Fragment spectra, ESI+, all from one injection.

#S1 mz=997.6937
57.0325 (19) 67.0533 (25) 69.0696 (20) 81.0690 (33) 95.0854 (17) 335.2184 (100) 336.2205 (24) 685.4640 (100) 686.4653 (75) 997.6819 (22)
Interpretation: Best ion formula, uncertain: C57H98NaO12+. Eluted at 3.3 min.
Assigned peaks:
997.6819 C57H98NaO12+ (precursor)
95.0854 C7H11+
81.0690 C6H9+
69.0696 C5H9+
67.0533 C5H7+
57.0325 C3H5O+

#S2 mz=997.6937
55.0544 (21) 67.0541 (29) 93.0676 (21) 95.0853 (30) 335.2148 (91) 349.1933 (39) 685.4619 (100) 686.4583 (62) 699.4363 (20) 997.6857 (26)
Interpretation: C57H98NaO12+; most likely C57H98O12 as [M+Na]+. No structure assigned. Class: Glycerolipids. Eluted at 3.4 min.
Assigned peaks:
997.6857 C57H98NaO12+ (precursor)
699.4363 C39H64NaO9+
335.2148 C18H32NaO4+
95.0853 C7H11+
67.0541 C5H7+
55.0544 C4H7+

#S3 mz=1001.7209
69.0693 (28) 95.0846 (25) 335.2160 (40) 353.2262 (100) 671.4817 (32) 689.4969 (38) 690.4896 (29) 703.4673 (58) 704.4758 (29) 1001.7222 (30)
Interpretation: Best ion formula, uncertain: C57H102NaO12+. Eluted at 3.5 min.
Assigned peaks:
1001.7222 C57H102NaO12+ (precursor)
335.2160 C18H32NaO4+
95.0846 C7H11+
69.0693 C5H9+

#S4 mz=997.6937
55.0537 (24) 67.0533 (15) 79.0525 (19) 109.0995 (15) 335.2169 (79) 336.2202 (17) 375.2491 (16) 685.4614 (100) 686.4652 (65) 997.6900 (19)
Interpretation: Best ion formula, uncertain: C57H98NaO12+. Eluted at 3.3 min.
Assigned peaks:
997.6900 C57H98NaO12+ (precursor)
335.2169 C18H32NaO4+
55.0537 C4H7+

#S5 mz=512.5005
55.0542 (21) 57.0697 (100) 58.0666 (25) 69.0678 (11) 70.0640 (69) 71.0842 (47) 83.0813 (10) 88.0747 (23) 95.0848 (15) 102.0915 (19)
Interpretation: Tentative formulas, best first: C32H66NO3+, score 0.77. If C32H66NO3+: assigned ions: 102.0915 C5H12NO+, 95.0848 C7H11+, 88.0747 C4H10NO+, 71.0842 C5H11+, 70.0640 C4H8N+, 57.0697 C4H9+, 55.0542 C4H7+. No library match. Eluted at 3.4 min.

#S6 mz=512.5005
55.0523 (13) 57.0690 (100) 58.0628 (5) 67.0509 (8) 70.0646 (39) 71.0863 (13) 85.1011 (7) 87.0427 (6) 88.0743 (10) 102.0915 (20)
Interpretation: Tentative formulas, best first: C32H66NO3+, score 0.73. If C32H66NO3+: fragment formulas: 102.0915 C5H12NO+, 88.0743 C4H10NO+, 87.0427 C4H7O2+, 85.1011 C6H13+, 71.0863 C5H11+, 70.0646 C4H8N+, 57.0690 C4H9+. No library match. Eluted at 3.5 min.

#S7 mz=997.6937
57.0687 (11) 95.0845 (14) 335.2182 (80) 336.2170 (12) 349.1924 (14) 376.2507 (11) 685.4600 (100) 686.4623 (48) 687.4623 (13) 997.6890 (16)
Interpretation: Best ion formula, uncertain: C57H98NaO12+. Eluted at 3.3 min.
Assigned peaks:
997.6890 C57H98NaO12+ (precursor)
95.0845 C7H11+
57.0687 C4H9+

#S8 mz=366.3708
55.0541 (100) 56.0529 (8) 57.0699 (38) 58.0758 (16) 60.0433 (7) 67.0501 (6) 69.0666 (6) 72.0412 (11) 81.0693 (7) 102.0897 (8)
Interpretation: Tentative formulas, best first: C24H48NO+, score 0.76. Top candidate: [M+H]+ of C24H47NO. If C24H48NO+: peaks explained: 102.0897 C5H12NO+, 81.0693 C6H9+, 60.0433 C2H6NO+, 57.0699 C4H9+, 55.0541 C4H7+. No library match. Eluted at 3.4 min.

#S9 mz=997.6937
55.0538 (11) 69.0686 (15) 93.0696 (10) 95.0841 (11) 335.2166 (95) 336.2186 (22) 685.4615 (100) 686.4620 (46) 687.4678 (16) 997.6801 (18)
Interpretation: Best ion formula, uncertain: C57H98NaO12+. Eluted at 3.3 min.
Assigned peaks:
997.6801 C57H98NaO12+ (precursor)
335.2166 C18H32NaO4+
93.0696 C7H9+
69.0686 C5H9+
55.0538 C4H7+

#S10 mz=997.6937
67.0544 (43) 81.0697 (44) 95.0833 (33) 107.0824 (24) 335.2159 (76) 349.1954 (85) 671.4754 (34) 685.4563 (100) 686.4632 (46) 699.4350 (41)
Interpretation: C57H98NaO12+; most likely C57H98O12 as [M+Na]+. No structure assigned. Class: Glycerolipids. Eluted at 3.4 min.
Assigned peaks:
671.4754 C37H67O10+
335.2159 C18H32NaO4+
81.0697 C6H9+
67.0544 C5H7+

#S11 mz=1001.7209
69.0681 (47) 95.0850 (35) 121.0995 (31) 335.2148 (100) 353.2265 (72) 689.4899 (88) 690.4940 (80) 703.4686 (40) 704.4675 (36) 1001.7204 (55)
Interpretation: Small ions: 69.0681 C5H9+. No confident formula. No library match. Eluted at 3.4 min.

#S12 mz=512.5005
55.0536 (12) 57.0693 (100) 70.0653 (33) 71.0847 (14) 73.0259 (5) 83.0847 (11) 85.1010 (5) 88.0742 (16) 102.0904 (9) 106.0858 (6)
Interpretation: Tentative formulas, best first: C32H66NO3+, score 0.65. If C32H66NO3+: main product ions: 106.0858 C4H12NO2+, 102.0904 C5H12NO+, 88.0742 C4H10NO+, 85.1010 C6H13+, 83.0847 C6H11+, 71.0847 C5H11+, 70.0653 C4H8N+, 57.0693 C4H9+, 55.0536 C4H7+. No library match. Eluted at 3.4 min.

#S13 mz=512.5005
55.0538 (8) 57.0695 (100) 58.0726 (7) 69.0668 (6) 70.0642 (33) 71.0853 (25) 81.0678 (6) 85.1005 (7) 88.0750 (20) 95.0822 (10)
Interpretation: Tentative formulas, best first: C32H66NO3+, score 0.66. If C32H66NO3+: fragment formulas: 88.0750 C4H10NO+, 85.1005 C6H13+, 71.0853 C5H11+, 70.0642 C4H8N+, 57.0695 C4H9+, 55.0538 C4H7+. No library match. Eluted at 3.4 min.

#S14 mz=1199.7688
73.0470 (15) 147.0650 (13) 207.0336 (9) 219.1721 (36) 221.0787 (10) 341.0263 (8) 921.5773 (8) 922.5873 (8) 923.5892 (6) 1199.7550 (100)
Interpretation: [M+Na]+ of C73H108O12, probably Antioxidant 1010, CC(C)(C)c1cc(CCC(=O)OCC(COC(=O)CCc2cc(C(C)(C)C)c(O)c(C(C)(C)C)c2)(COC(=O)CCc2cc(C(C)(C)C)c(O)c(C(C)(C)C)c2)COC(=O)CCc2cc(C(C)(C)C)c(O)c(C(C)(C)C)c2)cc(C(C)(C)C)c1O. Class: Carboxylic acids and derivatives. This scan alone may not settle the call. Eluted at 3.4 min.
Ranked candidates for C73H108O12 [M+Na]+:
Antioxidant 1010, CC(C)(C)c1cc(CCC(=O)OCC(COC(=O)CCc2cc(C(C)(C)C)c(O)c(C(C)(C)C)c2)(COC(=O)CCc2cc(C(C)(C)C)c(O)c(C(C)(C)C)c2)COC(=O)CCc2cc(C(C)(C)C)c(O)c(C(C)(C)C)c2)cc(C(C)(C)C)c1O 86%
not listed 14%
Assigned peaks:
1199.7550 C73H108NaO12+ (precursor)
147.0650 C6H11O4+

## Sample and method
Species: Antarctic bacteria
MS platform: Agilent QTOF
Medium: ES
Project: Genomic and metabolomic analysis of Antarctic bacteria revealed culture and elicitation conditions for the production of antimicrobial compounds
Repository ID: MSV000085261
